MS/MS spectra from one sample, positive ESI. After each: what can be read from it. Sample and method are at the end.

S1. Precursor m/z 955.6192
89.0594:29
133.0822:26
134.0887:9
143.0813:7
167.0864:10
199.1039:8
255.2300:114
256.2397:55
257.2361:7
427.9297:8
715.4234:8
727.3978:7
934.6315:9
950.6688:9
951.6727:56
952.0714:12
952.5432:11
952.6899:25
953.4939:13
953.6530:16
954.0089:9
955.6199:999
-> Tentatively CCCCCCCCCCCCCC(=O)OCCOCCOCCOCCOCCOCCOCCOCCOCCOCCOCCOCCOCCOCCOCCOCCO or a related isomer (C46H92O18, [M+Na]+). Another ion of the same compound would help confirm this. Observed at 405 s.
Annotated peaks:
  89.0594 = C4H9O2+
  255.2300 = C16H31O2+
  955.6199 = precursor

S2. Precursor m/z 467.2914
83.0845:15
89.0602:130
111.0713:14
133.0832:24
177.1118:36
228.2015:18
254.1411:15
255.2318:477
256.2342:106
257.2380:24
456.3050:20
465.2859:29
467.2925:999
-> Tentatively Menaquinone-4, CC(C)=CCCC(C)=CCCC(C)=CCCC(C)=CCC1=C(C)C(=O)c2ccccc2C1=O (C31H40O2, [M+Na]+). A better scan would help confirm this. Observed at 405 s.
Annotated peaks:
  255.2318 = C16H31O2+
  467.2925 = precursor
Chance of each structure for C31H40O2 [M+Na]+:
  Menaquinone-4, CC(C)=CCCC(C)=CCCC(C)=CCCC(C)=CCC1=C(C)C(=O)c2ccccc2C1=O: 53%
  something else: 47%

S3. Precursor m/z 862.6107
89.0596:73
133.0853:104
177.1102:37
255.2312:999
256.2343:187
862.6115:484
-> [M+NH4]+ of C42H84O16; probably CCCCCCCCCCCCCC(=O)OCCOCCOCCOCCOCCOCCOCCOCCOCCOCCOCCOCCOCCOCCO or a near isomer. Observed at 406 s.
Annotated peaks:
  89.0596 = C4H9O2+
  133.0853 = C6H13O3+
  255.2312 = C16H31O2+
  862.6115 = precursor
Chance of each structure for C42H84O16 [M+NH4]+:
  CCCCCCCCCCCCCC(=O)OCCOCCOCCOCCOCCOCCOCCOCCOCCOCCOCCOCCOCCOCCO: 78%
  something else: 22%

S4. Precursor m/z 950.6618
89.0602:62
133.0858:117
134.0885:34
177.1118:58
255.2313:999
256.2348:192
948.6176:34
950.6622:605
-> [M+NH4]+ of C46H92O18; probably CCCCCCCCCCCCCC(=O)OCCOCCOCCOCCOCCOCCOCCOCCOCCOCCOCCOCCOCCOCCOCCOCCO or a near isomer. Observed at 404 s.
Annotated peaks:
  89.0602 = C4H9O2+
  133.0858 = C6H13O3+
  255.2313 = C16H31O2+
  950.6622 = precursor
Chance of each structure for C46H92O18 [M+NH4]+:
  CCCCCCCCCCCCCC(=O)OCCOCCOCCOCCOCCOCCOCCOCCOCCOCCOCCOCCOCCOCCOCCOCCO: 71%
  something else: 29%

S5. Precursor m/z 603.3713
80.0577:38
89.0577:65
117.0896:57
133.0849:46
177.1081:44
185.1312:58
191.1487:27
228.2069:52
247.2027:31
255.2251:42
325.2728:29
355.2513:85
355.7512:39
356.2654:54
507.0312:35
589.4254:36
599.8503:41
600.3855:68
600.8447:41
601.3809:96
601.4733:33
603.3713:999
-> Tentative composition C29H56NaO11+. Another ion of the same compound would help confirm this. Observed at 402 s.

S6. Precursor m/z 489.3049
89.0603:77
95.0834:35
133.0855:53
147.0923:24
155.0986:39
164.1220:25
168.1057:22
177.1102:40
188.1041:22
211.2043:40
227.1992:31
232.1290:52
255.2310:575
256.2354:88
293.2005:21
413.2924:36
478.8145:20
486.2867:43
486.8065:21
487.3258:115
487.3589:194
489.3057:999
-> Tentative composition C25H45O9+. The call may need more than this one scan. Observed at 405 s.
Annotated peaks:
  89.0603 = C4H9O2+
  133.0855 = C6H13O3+
  211.2043 = C14H27O+
  227.1992 = C14H27O2+
  255.2310 = C16H31O2+
  489.3057 = precursor

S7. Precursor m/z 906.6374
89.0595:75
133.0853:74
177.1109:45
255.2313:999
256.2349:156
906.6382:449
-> [M+NH4]+ of C44H88O17; probably CCCCCCCCCCCCCC(=O)OCCOCCOCCOCCOCCOCCOCCOCCOCCOCCOCCOCCOCCOCCOCCO or a near isomer. Observed at 405 s.
Annotated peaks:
  89.0595 = C4H9O2+
  133.0853 = C6H13O3+
  255.2313 = C16H31O2+
  906.6382 = precursor
Chance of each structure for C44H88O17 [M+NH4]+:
  CCCCCCCCCCCCCC(=O)OCCOCCOCCOCCOCCOCCOCCOCCOCCOCCOCCOCCOCCOCCOCCO: 78%
  something else: 22%

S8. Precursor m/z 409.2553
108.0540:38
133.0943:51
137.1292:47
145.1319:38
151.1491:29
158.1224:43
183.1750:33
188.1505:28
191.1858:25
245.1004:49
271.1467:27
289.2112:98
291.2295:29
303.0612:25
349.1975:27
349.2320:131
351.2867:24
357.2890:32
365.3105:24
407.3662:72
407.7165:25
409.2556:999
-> Tentative composition C21H38NaO6+. A better scan would help confirm this. Observed at 402 s.

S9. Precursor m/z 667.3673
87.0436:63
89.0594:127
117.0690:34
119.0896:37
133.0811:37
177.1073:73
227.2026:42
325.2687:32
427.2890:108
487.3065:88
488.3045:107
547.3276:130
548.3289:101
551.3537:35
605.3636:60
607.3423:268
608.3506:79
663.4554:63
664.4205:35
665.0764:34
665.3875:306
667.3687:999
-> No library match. No formula scored well. Mass differences fit C2H4O2 to 607.3423. Small ions: 117.0690 C9H9+, 89.0594 C4H9O2+, 87.0436 C4H7O2+. Observed at 403 s.

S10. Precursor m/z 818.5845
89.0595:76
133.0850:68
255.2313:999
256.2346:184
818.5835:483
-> [M+NH4]+ of C40H80O15; probably CCCCCCCCCCCCCC(=O)OCCOCCOCCOCCOCCOCCOCCOCCOCCOCCOCCOCCOCCO or a near isomer. Observed at 407 s.
Annotated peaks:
  89.0595 = C4H9O2+
  133.0850 = C6H13O3+
  255.2313 = C16H31O2+
  818.5835 = precursor
Chance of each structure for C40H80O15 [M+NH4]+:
  CCCCCCCCCCCCCC(=O)OCCOCCOCCOCCOCCOCCOCCOCCOCCOCCOCCOCCOCCO: 78%
  something else: 22%

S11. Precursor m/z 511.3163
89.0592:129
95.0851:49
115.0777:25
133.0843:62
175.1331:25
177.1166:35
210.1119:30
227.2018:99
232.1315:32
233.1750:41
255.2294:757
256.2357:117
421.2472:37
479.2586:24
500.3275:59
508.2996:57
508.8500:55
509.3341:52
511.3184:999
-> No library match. No formula scored well. Small ions: 95.0851 C7H11+, 89.0592 C4H9O2+. Observed at 404 s.

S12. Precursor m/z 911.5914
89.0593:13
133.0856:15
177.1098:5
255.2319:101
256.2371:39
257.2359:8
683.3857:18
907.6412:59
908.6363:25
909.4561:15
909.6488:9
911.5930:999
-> [M+Na]+ of C44H88O17; probably CCCCCCCCCCCCCC(=O)OCCOCCOCCOCCOCCOCCOCCOCCOCCOCCOCCOCCOCCOCCOCCO or a near isomer. Observed at 406 s.

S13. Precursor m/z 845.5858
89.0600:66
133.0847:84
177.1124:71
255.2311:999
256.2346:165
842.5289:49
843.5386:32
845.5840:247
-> Tentatively CCCCCCCCCCCCCC(=O)OCCOCCOCCOCCOCCOCCOCCOCCOCCOCCOCCOCCOCCOCCO or a related isomer (C42H84O16, [M+H]+). Observed at 407 s.
Annotated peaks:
  89.0600 = C4H9O2+
  133.0847 = C6H13O3+
  255.2311 = C16H31O2+
  845.5840 = precursor
Chance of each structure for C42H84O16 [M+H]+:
  CCCCCCCCCCCCCC(=O)OCCOCCOCCOCCOCCOCCOCCOCCOCCOCCOCCOCCOCCOCCO: 62%
  something else: 38%

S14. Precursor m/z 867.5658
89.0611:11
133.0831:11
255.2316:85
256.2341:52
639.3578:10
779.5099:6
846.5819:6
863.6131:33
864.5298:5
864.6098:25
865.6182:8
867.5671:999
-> Tentative composition C42H84NaO16+. Another ion of the same compound would help confirm this. Observed at 408 s.

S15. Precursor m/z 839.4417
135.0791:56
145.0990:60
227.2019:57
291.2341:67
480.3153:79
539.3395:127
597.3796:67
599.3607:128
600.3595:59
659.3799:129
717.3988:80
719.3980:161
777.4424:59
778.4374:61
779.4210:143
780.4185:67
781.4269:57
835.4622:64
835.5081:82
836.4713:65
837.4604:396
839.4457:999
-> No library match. No formula scored well. Mass differences fit C2H4O2 to 779.4210, C6H12O6 to 659.3799. Observed at 404 s.

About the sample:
Source: Homo sapiens
Instrument: maXis
Study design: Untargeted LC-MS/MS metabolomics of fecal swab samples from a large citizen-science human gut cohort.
Material: feces
Extract: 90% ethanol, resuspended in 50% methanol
Clinical group: unhealthy (not otherwise specified)
Data set: AmericanGut3K dataset
Repository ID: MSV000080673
